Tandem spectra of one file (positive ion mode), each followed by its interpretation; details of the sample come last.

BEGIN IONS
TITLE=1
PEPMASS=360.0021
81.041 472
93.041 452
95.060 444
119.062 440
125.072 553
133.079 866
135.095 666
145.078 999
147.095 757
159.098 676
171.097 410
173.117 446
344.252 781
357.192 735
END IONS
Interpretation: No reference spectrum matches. Formula: undetermined. RT 92 s.

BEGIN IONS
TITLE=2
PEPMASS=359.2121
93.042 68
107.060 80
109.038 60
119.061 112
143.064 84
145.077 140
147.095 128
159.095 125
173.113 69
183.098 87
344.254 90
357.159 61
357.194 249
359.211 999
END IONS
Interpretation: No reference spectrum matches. Formula: undetermined. Small ions: 107.060 C6H7N2+. RT 105 s.

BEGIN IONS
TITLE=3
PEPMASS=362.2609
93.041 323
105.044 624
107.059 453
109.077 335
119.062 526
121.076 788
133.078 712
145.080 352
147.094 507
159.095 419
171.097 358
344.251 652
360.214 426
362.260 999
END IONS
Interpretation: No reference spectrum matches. Formula: undetermined. Mass differences fit H2O to 344.251. Small ions: 109.077 C6H9N2+. RT 108 s.

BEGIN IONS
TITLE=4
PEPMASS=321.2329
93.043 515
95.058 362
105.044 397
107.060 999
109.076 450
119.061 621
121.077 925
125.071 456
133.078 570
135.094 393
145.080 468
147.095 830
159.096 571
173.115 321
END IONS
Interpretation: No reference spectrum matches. Formula: undetermined. Small ions: 109.076 C6H9N2+. RT 79 s.

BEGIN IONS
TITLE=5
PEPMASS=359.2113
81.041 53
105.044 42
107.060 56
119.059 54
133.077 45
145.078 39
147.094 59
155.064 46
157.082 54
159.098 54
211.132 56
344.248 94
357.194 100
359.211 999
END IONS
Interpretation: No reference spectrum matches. Formula: undetermined. Small ions: 107.060 C6H7N2+. RT 64 s.

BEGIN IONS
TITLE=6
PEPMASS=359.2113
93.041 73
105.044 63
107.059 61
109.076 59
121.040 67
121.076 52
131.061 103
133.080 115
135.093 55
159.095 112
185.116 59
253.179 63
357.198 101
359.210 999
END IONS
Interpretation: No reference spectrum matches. Formula: undetermined. Small ions: 109.076 C6H9N2+. RT 106 s.

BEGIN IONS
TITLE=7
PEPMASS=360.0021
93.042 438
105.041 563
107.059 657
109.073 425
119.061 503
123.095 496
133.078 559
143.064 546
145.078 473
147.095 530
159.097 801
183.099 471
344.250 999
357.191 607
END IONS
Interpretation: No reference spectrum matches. Formula: undetermined. Small ions: 119.061 C7H7N2+. RT 76 s.

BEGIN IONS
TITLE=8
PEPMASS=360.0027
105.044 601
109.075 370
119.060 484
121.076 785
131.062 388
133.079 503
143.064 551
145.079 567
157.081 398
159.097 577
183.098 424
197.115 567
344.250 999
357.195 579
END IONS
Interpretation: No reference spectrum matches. Formula: undetermined. Small ions: 119.060 C7H7N2+. RT 94 s.

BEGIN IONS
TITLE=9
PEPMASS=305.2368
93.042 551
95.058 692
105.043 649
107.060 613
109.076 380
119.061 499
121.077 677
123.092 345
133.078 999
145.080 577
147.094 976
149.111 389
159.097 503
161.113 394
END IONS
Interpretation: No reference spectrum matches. Formula: undetermined. RT 83 s.

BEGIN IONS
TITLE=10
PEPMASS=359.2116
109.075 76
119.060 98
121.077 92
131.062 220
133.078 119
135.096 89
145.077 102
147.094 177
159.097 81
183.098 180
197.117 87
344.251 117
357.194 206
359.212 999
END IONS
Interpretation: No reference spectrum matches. Formula: undetermined. Small ions: 119.060 C7H7N2+. RT 103 s.

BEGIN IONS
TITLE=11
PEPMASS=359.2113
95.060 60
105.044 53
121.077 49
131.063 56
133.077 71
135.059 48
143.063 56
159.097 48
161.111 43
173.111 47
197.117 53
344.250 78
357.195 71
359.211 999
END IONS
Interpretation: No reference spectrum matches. Formula: undetermined. Small ions: 105.044 C6H5N2+, 95.060 C5H7N2+. RT 71 s.

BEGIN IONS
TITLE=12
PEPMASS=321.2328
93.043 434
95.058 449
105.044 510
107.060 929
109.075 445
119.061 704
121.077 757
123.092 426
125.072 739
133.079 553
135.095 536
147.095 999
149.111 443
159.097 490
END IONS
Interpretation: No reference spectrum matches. Formula: undetermined. Small ions: 123.092 C7H11N2+. RT 81 s.

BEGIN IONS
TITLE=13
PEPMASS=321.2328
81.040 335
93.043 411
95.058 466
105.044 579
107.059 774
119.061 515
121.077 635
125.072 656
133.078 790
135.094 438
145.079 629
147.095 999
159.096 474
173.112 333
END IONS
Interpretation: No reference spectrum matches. Formula: undetermined. RT 115 s.

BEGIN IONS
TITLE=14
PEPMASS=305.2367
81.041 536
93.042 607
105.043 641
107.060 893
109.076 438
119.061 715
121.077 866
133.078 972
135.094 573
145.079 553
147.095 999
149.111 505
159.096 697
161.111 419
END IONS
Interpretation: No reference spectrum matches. Formula: undetermined. RT 81 s.

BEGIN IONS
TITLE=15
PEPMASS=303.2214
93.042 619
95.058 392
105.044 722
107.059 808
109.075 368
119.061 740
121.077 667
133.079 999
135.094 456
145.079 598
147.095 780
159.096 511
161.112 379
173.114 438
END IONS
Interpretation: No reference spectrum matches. Formula: undetermined. RT 71 s.

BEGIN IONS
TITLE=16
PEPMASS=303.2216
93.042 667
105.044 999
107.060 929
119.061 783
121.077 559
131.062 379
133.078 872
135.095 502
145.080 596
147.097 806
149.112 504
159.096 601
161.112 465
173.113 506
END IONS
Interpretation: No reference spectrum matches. Formula: undetermined. RT 119 s.

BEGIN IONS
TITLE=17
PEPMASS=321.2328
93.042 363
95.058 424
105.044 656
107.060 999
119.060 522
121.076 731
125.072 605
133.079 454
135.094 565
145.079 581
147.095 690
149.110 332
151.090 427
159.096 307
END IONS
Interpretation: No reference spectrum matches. Tentative formulas, best first: C14H33N4O2S+, score 0.43. Small ions: 119.060 C7H7N2+, 107.060 C6H7N2+. RT 77 s.

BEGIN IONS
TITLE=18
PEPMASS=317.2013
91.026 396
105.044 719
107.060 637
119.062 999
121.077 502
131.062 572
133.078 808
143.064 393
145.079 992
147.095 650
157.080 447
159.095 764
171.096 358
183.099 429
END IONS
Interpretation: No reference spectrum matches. Formula: undetermined. Small ions: 107.060 C6H7N2+. RT 97 s.

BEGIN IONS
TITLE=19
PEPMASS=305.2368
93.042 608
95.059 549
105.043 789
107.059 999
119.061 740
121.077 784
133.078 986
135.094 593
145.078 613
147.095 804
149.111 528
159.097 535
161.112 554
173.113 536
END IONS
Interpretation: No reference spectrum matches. Formula: undetermined. RT 115 s.

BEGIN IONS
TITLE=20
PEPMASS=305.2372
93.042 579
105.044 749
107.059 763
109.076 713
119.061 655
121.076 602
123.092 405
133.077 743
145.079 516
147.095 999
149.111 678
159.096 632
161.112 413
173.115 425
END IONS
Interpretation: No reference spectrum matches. Formula: undetermined. RT 76 s.

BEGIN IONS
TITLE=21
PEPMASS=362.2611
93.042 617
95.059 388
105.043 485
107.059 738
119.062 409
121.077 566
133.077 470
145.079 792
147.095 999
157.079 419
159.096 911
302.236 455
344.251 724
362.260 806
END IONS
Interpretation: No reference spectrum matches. Formula: undetermined. Mass differences fit H2O to 344.251. RT 120 s.

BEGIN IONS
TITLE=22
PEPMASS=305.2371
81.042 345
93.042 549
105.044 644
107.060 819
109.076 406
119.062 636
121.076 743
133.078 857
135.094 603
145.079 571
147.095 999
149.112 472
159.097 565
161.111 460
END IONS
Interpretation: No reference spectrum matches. Formula: undetermined. RT 112 s.

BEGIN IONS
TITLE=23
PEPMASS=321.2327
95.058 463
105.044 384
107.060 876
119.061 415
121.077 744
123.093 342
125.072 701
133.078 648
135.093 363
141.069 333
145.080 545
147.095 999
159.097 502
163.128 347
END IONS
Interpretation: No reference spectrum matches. Formula: undetermined. Small ions: 119.061 C7H7N2+, 107.060 C6H7N2+. RT 113 s.

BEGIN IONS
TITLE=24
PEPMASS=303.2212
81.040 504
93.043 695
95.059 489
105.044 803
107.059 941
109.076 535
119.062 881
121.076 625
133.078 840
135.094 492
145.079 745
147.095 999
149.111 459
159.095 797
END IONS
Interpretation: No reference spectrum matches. Formula: undetermined. RT 120 s.

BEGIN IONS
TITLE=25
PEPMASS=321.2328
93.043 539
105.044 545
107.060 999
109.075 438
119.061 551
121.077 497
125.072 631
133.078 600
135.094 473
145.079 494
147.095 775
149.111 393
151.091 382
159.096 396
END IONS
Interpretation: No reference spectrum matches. Formula: undetermined. Small ions: 119.061 C7H7N2+, 107.060 C6H7N2+. RT 117 s.

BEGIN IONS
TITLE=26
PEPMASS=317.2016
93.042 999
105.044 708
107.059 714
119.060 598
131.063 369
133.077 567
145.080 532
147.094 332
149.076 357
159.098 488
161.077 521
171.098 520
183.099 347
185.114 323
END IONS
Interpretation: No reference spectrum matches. Formula: undetermined. Small ions: 119.060 C7H7N2+. RT 107 s.

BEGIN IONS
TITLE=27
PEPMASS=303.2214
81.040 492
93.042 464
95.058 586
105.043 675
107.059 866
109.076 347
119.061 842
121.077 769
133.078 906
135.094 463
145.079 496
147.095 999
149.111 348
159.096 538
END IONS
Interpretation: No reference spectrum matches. Formula: undetermined. RT 72 s.

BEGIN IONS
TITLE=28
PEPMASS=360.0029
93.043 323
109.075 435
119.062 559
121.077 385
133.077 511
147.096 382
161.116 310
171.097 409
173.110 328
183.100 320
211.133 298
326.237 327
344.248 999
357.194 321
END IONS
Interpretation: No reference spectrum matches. Formula: undetermined. RT 84 s.

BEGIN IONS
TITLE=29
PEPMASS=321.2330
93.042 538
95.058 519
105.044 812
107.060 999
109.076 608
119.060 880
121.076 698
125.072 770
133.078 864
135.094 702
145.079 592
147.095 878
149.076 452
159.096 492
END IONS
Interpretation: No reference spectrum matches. Formula: undetermined. Small ions: 119.060 C7H7N2+, 109.076 C6H9N2+, 105.044 C6H5N2+. RT 82 s.

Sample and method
Organism: Sarcophyton glaucum
MS platform: maXis
Study design: Crude extracts of Sarcophyton soft corals collected around Palau were profiled by LC-MS/MS to explore cembranoid diterpene chemistry. Samples cover two species and genetic clades from several reef sites, alongside reference cembranoid standards and blanks.
Extract: dichloromethane-methanol (1:1)
Method: C18 reverse phase, ESI positive, maXis
Setting: Pinchers
Material: soft coral crude extract
Strain: S. glaucum clade D
Latitude and longitude as deposited: 7.34 N, 134.43 E
Title: Sarcophyton coral samples from Palau
